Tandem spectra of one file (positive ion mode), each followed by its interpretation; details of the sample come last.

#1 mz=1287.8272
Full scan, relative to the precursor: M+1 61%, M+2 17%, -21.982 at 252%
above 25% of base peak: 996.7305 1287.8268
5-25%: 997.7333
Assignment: Tentatively GM3 d20:1/22:0, CCCCCCCCCCCCCCCC=CC(O)C(COC1OC(CO)C(OC2OC(CO)C(O)C(OC3(C(=O)O)CC(O)C(NC(C)=O)C(C(O)C(O)CO)O3)C2O)C(O)C1O)NC(=O)CCCCCCCCCCCCCCCCCCCCC or a related isomer (C65H120N2O21, [M+Na]+). Likely class: Sphingolipids. (p = 0.51). Retention time: 7.5 min. CE 23.
Peak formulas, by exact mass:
  1287.8268 C65H120N2NaO21+ precursor
  996.7305 C54H103NNaO13+
Ranked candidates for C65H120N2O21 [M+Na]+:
  14% GM3 d18:1/24:0, CCCCCCCCCCCCCC=CC(O)C(COC1OC(CO)C(OC2OC(CO)C(O)C(OC3(C(=O)O)CC(O)C(NC(C)=O)C(C(O)C(O)CO)O3)C2O)C(O)C1O)NC(=O)CCCCCCCCCCCCCCCCCCCCCCC
  5% CCCCCCCCCCCCCCCCCCCCCC=CC(O)C(COC1OC(CO)C(OC2OC(CO)C(O)C(OC3(C(=O)O)CC(O)C(NC(C)=O)C(C(O)C(O)CO)O3)C2O)C(O)C1O)NC(=O)CCCCCCCCCCCCCCC
  4% CCCCCCCCCCCCCCCCCCCC=CC(O)C(COC1OC(CO)C(OC2OC(CO)C(O)C(OC3(C(=O)O)CC(O)C(NC(C)=O)C(C(O)C(O)CO)O3)C2O)C(O)C1O)NC(=O)CCCCCCCCCCCCCCCCC
  3% GM3 d20:1/22:0, CCCCCCCCCCCCCCCC=CC(O)C(COC1OC(CO)C(OC2OC(CO)C(O)C(OC3(C(=O)O)CC(O)C(NC(C)=O)C(C(O)C(O)CO)O3)C2O)C(O)C1O)NC(=O)CCCCCCCCCCCCCCCCCCCCC
  74% something else

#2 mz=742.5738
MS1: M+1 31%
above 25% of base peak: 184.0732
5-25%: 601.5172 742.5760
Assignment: Likely the lipid PC 34:1 (C42H82NO8P, [M+H-H2O]+). Another ion of the same compound would help confirm this. (p = 0.76). Retention time: 7.5 min. CE 23.
Peak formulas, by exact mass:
  742.5760 C42H81NO7P+ precursor
  601.5172 C39H69O4+
  184.0732 C5H15NO4P+

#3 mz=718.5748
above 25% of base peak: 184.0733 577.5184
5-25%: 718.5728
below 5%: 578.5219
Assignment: Tentatively the lipid PC O-32:1 (C40H80NO7P, [M+H]+). (p = 0.51) The spectrum may be mixed. Retention time: 7.4 min. CE 23.
Peak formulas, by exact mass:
  718.5728 C40H81NO7P+ precursor
  577.5184 C37H69O4+
  184.0733 C5H15NO4P+

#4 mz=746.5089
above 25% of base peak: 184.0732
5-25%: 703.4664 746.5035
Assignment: Best ion formula, uncertain: C41H74NNaO7P+. Likely class: Glycerophospholipids. (p = 0.84) The spectrum may be mixed. Retention time: 7.4 min. CE 23.
Peak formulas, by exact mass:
  746.5035 C41H74NNaO7P+ precursor
  703.4664 C39H69NaO7P+

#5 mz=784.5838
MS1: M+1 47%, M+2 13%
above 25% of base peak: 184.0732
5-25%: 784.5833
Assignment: Likely formula C44H82NO8P ([M+H]+, ion C44H83NO8P+). Likely class: Glycerophospholipids. A better scan would help confirm this. (p = 0.85). Retention time: 7.5 min. CE 23.
Peak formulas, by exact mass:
  784.5833 C44H83NO8P+ precursor
  184.0732 C5H15NO4P+

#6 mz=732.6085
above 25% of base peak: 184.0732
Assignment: Ion formula C41H84N2O6P+; adduct and structure open. Likely class: Sphingolipids. What was isolated is the M+1 isotope of that ion. (p = 0.98) The spectrum may be mixed. Retention time: 7.5 min. CE 23.

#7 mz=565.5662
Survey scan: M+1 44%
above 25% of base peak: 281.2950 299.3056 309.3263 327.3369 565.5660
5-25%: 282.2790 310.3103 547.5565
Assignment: [M+H]+ of C36H72N2O2; probably N-[2-(hexadecanoylamino)ethyl]octadecanamide, CCCCCCCCCCCCCCCCCC(=O)NCCNC(=O)CCCCCCCCCCCCCCC or a near isomer. (p = 0.71). Retention time: 7.5 min. CE 23.
Peak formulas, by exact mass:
  565.5660 C36H73N2O2+ precursor
  547.5565 C36H71N2O+
  327.3369 C20H43N2O+
  310.3103 C20H40NO+
  309.3263 C20H41N2+
  299.3056 C18H39N2O+
  282.2790 C18H36NO+
  281.2950 C18H37N2+
Ranked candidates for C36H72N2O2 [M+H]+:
  71% N-[2-(hexadecanoylamino)ethyl]octadecanamide, CCCCCCCCCCCCCCCCCC(=O)NCCNC(=O)CCCCCCCCCCCCCCC
  29% something else

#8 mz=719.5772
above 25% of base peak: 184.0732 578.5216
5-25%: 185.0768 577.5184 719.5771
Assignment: Ion formula C40H81NO7P+; adduct and structure open. What was isolated is the M+1 isotope of that ion. The spectrum may be mixed. Retention time: 7.5 min. CE 23.

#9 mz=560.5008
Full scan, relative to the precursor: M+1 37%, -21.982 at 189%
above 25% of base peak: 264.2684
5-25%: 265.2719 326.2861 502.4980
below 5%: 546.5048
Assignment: Likely the lipid Cer 34:1;O2 (C34H67NO3, [M+Na]+). Another ion of the same compound would help confirm this. (p = 0.77). Retention time: 7.4 min. CE 23.
Peak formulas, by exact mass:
  502.4980 C34H64NO+
  264.2684 C18H34N+

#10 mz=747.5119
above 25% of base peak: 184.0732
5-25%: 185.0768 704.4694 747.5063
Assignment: Best ion formula, uncertain: C41H74NNaO7P+. Likely class: Glycerophospholipids. What was isolated is the M+1 isotope of that ion. (p = 0.82) The spectrum may be mixed. Retention time: 7.4 min. CE 23.

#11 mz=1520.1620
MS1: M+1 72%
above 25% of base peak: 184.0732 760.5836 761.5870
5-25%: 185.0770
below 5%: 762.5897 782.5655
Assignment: Ion formula C84H165N2O16P2+; adduct and structure open. Another ion of the same compound would help confirm this. Some main peaks are unassigned, so the spectrum may be mixed. Retention time: 7.5 min. CE 23.

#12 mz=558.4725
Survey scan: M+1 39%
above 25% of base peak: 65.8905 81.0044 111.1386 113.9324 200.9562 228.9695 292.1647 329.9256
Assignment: Best ion formula, uncertain: C32H64NO6+. A better scan would help confirm this. Some main peaks are unassigned, so the spectrum may be mixed. Retention time: 7.4 min. CE 23.

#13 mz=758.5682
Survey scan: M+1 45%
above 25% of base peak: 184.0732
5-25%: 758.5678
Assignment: Likely formula C42H80NO8P ([M+H]+, ion C42H81NO8P+). Likely class: Glycerophospholipids. A better scan would help confirm this. (p = 0.91). Retention time: 7.4 min. CE 23.
Peak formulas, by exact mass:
  758.5678 C42H81NO8P+ precursor
  184.0732 C5H15NO4P+

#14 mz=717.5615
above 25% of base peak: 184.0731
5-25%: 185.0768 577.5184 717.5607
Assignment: [M+H]+ of PC O-32:2, C40H78NO7P. What was isolated is the M+1 isotope of that ion. (p = 0.91). Retention time: 7.5 min. CE 23.

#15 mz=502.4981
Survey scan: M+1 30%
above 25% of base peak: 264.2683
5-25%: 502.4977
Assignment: Likely the lipid Cer 34:1;O2 (C34H67NO3, [M+H-2H2O]+). (p = 0.79). Retention time: 7.4 min. CE 23.
Peak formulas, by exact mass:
  502.4977 C34H64NO+ precursor
  264.2683 C18H34N+

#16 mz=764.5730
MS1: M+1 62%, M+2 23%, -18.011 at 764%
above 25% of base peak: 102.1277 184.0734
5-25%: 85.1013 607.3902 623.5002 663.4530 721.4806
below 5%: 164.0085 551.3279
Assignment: No confident match or formula. Retention time: 7.4 min. CE 23.

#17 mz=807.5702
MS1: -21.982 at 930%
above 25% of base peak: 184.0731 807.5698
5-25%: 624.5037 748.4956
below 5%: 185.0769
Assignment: Likely the lipid PC 38:6 (C46H80NO8P, [M+H]+). What was isolated is the M+1 isotope of that ion. (p = 0.88). Retention time: 7.4 min. CE 23.

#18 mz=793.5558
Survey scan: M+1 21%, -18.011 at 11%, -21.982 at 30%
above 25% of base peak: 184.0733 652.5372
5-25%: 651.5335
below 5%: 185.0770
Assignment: Ion formula C45H79NO8P+; adduct and structure open. What was isolated is the M+1 isotope of that ion. Retention time: 7.5 min. CE 23.

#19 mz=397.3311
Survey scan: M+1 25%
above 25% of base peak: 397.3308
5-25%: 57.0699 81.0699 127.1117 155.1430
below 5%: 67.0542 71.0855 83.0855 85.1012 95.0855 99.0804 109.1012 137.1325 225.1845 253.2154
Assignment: Ion formula C24H45O4+; adduct and structure open. Likely class: Fatty Acyls. (p = 0.99). Retention time: 7.4 min. CE 23.
Peak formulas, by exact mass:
  397.3308 C24H45O4+ precursor
  253.2154 C16H29O2+
  225.1845 C14H25O2+
  155.1430 C10H19O+
  137.1325 C10H17+
  127.1117 C8H15O+
  109.1012 C8H13+
  99.0804 C6H11O+
  95.0855 C7H11+
  85.1012 C6H13+
  83.0855 C6H11+
  81.0699 C6H9+
  71.0855 C5H11+
  67.0542 C5H7+
  57.0699 C4H9+
Ranked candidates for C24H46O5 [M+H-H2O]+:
  18% [2-(hydroxymethyl)-2-(octanoyloxymethyl)butyl] decanoate, CCCCCCCCCC(=O)OCC(CC)(CO)COC(=O)CCCCCCC
  82% something else

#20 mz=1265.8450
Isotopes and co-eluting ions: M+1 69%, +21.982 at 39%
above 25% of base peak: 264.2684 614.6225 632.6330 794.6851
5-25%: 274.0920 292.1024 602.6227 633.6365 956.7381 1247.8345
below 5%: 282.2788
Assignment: Ion formula C65H121N2O21+; adduct and structure open. Some main peaks are unassigned, so the spectrum may be mixed. Retention time: 7.5 min. CE 23.

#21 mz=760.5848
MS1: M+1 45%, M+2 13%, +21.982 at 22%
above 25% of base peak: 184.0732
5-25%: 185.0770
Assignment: Likely formula C42H82NO8P ([M+H]+, ion C42H83NO8P+). Likely class: Glycerophospholipids. (p = 0.98). Retention time: 7.5 min. CE 23.
Peak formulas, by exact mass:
  184.0732 C5H15NO4P+

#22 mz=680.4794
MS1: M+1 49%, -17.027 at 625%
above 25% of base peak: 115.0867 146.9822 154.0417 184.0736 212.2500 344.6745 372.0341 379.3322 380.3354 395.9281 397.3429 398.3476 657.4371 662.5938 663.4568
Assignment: Ion formula C42H67NO4P+; adduct and structure open. Another ion of the same compound would help confirm this. Retention time: 7.4 min. CE 23.

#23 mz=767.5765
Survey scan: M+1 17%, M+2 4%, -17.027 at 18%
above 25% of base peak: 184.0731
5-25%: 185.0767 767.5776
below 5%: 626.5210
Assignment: Ion formula C44H81NO7P+; adduct and structure open. Likely class: Glycerophospholipids. What was isolated is the M+1 isotope of that ion. (p = 0.90). Retention time: 7.5 min. CE 23.

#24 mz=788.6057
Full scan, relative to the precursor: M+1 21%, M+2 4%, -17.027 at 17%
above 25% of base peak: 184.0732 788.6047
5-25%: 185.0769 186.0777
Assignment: Ion formula C44H85NO8P+; adduct and structure open. Likely class: Glycerophospholipids. What was isolated is the M+2 isotope of that ion. (p = 0.96). Retention time: 7.6 min. CE 23.

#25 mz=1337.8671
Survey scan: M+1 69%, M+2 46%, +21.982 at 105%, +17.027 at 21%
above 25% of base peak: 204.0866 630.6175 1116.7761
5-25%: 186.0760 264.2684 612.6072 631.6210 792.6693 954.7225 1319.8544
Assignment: Ion formula C68H125N2O23+; adduct and structure open. Some main peaks are unassigned, so the spectrum may be mixed. Retention time: 7.5 min. CE 23.

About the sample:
Organism: Homo sapiens
Mass spectrometer: Thermo Orbitrap Exploris 240
This injection: material: cultured fibroblast cells; strain: HFF-hTERT fibroblasts; time: 72 hours post infection; treatment: HCMV infection (TB40/E-GFP); sample source: Primary human fibroblast cells (HFF)
Dataset: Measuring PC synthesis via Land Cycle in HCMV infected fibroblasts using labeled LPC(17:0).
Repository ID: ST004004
